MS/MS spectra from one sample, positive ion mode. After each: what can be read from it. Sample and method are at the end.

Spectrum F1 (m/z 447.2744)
strong (>30%): 81.0705 [C6H9+] 91.0548 [C7H7+] 93.0704 [C7H9+] 95.0497 [C6H7O+] 95.0861 [C7H11+] 99.0809 [C6H11O+] 105.0704 [C8H9+] 107.0860 [C8H11+] 109.0652 [C7H9O+] 109.1016 [C8H13+] 119.0859 [C9H11+] 121.0652 [C8H9O+] 121.1015 [C9H13+] 123.0807 [C8H11O+] 127.0392 [C6H7O3+] 133.1014 [C10H13+] 145.1014 [C11H13+] 161.0961 [C11H13O+]
Result: Ion formula probably C26H39O6+. RT = 778 s

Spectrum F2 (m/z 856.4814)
strong (>30%): 501.2821 [C27H42NaO7+] 502.2860 [C21H44NO12+] 503.2886 [C28H41NO7+•]
medium (5-30%): 93.0705 [C7H9+] 123.0807 [C8H11O+] 196.0579 [C7H11NNaO4+] 201.1239 214.0685 [C7H13NNaO5+] 378.1889 [C18H29NNaO6+] 379.1922 380.1949 667.4063 [C36H59O11+]
weak (<5%): 81.0706 [C6H9+] 91.0547 [C7H7+] 95.0860 [C7H11+] 107.0859 [C8H11+] 219.1349 [C12H20NaO2+] 471.2703
Result: Ion formula probably C45H71NNaO13+. RT = 780 s.
Ranked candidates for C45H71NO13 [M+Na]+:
- CC=CC1OC(O)(C(C)C(O)C(C)C2OC(=O)C(OC)=CC(C)=CC(C)C(O)C(CC)C=C(C)CC(C)=CC=CC2O)CC(OC2CC(O)C(OC(N)=O)C(C)O2)C1C (in silico) (0.07)
- CC=CC1OC(O)(C(C)C(O)C(C)C2OC(=O)C(OC)=CC(C)=CC(C)C(O)C(C)C=C(C)CC(C)=CC=CC2OC)CC(OC2CC(O)C(OC(N)=O)C(C)O2)C1C (in silico) (0.05)
- other (0.88)

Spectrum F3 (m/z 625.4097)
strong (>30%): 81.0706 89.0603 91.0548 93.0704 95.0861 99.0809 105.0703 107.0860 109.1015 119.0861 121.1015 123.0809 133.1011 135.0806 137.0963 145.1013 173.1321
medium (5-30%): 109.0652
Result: Fragments with one fitting formula: 145.1013 C11H13+, 137.0963 C9H13O+, 135.0806 C9H11O+, 133.1011 C10H13+, 123.0809 C8H11O+, 121.1015 C9H13+, 119.0861 C9H11+, 109.1015 C8H13+, 109.0652 C7H9O+, 107.0860 C8H11+, 105.0703 C8H9+, 99.0809 C6H11O+, 95.0861 C7H11+, 93.0704 C7H9+. RT = 780 s

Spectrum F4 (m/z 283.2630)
strong (>30%): 71.0862 [C5H11+] 81.0705 [C6H9+] 83.0861 [C6H11+] 85.1018 [C6H13+] 93.0704 [C7H9+] 95.0860 [C7H11+] 97.1016 [C7H13+] 107.0859 [C8H11+] 109.1016 [C8H13+] 113.0964 [C7H13O+] 121.1014 [C9H13+] 123.1170 [C9H15+] 135.1169 [C10H15+] 141.0910 [C8H13O2+] 149.1325 [C11H17+] 155.1067 [C9H15O2+] 251.2005
medium (5-30%): 247.2420 [C18H31+ (loss of 2 H2O)]
Result: Ion C18H35O2+, likely [M+H]+ of C18H34O2; structure open. RT = 781 s

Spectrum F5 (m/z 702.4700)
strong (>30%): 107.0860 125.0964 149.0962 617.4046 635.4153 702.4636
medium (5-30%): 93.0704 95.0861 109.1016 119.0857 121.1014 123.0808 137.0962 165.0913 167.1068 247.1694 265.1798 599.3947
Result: Fragments with one fitting formula: 167.1068 C10H15O2+, 165.0913 C10H13O2+, 149.0962 C10H13O+, 137.0962 C9H13O+, 125.0964 C8H13O+, 123.0808 C8H11O+, 121.1014 C9H13+, 119.0857 C9H11+, 109.1016 C8H13+, 107.0860 C8H11+, 95.0861 C7H11+, 93.0704 C7H9+. Tentative formulas, best first: C37H69NO9P+ (96% of fragment height). RT = 782 s

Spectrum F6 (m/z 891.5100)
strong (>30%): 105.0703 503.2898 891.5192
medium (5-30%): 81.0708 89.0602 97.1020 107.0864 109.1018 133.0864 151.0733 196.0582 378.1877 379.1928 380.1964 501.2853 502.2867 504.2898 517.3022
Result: Fragments with one fitting formula: 133.0864 C6H13O3+, 105.0703 C8H9+, 89.0602 C4H9O2+. RT = 783 s

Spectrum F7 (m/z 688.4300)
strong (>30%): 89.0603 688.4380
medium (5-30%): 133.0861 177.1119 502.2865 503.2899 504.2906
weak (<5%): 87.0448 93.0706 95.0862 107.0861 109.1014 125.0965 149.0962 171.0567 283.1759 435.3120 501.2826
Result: Fragments with one fitting formula: 149.0962 C10H13O+, 133.0861 C6H13O3+, 125.0965 C8H13O+, 109.1014 C8H13+, 107.0861 C8H11+. RT = 784 s

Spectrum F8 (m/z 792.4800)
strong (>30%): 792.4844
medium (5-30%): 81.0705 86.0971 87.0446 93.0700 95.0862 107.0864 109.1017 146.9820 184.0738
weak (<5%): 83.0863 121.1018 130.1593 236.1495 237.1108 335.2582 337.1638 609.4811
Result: Fragments with one fitting formula: 130.1593 C8H20N+, 121.1018 C9H13+, 109.1017 C8H13+, 93.0700 C7H9+, 87.0446 C4H7O2+. RT = 787 s

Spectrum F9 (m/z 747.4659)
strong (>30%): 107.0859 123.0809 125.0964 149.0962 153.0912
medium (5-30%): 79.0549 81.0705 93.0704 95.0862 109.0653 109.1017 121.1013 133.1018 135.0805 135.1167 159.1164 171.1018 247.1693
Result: Fragments with one fitting formula: 171.1018 C9H15O3+, 153.0912 C9H13O2+, 149.0962 C10H13O+, 135.1167 C10H15+, 135.0805 C9H11O+, 133.1018 C10H13+, 125.0964 C8H13O+, 123.0809 C8H11O+, 121.1013 C9H13+, 109.1017 C8H13+, 109.0653 C7H9O+, 107.0859 C8H11+, 93.0704 C7H9+. Tentative formulas, best first: C42H67O11+ (84% of fragment height). RT = 789 s

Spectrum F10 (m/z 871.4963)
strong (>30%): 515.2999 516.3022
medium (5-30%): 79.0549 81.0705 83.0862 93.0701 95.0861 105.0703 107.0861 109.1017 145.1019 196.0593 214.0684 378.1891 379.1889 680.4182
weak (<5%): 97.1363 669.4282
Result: Fragments with one fitting formula: 109.1017 C8H13+, 107.0861 C8H11+, 105.0703 C8H9+, 95.0861 C7H11+, 93.0701 C7H9+. RT = 790 s

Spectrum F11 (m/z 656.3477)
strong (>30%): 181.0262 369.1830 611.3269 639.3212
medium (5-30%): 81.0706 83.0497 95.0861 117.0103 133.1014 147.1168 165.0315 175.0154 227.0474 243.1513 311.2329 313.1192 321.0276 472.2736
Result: Losses from the precursor: NH3 to 639.3212, CH3NO to 611.3269. Fragments with one fitting formula: 147.1168 C11H15+, 133.1014 C10H13+, 95.0861 C7H11+. RT = 791 s

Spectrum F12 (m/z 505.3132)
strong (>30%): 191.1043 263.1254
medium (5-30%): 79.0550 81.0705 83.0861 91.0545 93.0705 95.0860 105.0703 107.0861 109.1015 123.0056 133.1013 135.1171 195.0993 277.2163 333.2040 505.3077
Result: Fragments with one fitting formula: 135.1171 C10H15+, 133.1013 C10H13+, 109.1015 C8H13+, 107.0861 C8H11+, 105.0703 C8H9+, 95.0860 C7H11+, 91.0545 C7H7+, 83.0861 C6H11+. Tentative formulas, best first: C27H46NaO7+ (79% of fragment height). RT = 793 s

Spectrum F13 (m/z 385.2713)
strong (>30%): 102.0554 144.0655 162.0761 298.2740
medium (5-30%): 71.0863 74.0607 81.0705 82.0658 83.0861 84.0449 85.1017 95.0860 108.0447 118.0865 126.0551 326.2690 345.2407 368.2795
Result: Fragments with one fitting formula: 162.0761 C6H12NO4+, 144.0655 C6H10NO3+, 126.0551 C6H8NO2+, 118.0865 C5H12NO2+, 108.0447 C6H6NO+, 102.0554 C4H8NO2+, 95.0860 C7H11+, 85.1017 C6H13+, 84.0449 C4H6NO+, 83.0861 C6H11+. RT = 797 s

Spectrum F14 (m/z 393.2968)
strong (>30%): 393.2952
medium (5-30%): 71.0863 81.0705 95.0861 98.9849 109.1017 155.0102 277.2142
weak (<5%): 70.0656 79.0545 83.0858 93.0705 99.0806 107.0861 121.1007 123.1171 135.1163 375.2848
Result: Fragments with one fitting formula: 123.1171 C9H15+, 109.1017 C8H13+, 107.0861 C8H11+, 99.0806 C6H11O+, 95.0861 C7H11+, 93.0705 C7H9+, 83.0858 C6H11+, 79.0545 C6H7+, 70.0656 C4H8N+. RT = 800 s

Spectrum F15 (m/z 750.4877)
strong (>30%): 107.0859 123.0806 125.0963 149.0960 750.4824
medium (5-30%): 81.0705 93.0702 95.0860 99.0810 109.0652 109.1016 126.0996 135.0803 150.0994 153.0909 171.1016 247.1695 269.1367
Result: Ion formula probably C42H69O11+. The selected precursor is its M+1 isotope peak. RT = 802 s

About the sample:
Source: Streptomyces clavuligerus
Genotype: wild type
Strain: ATCC 27064
Study: Streptomyces clavuligerus Lab
Keywords: Specialized metabolites
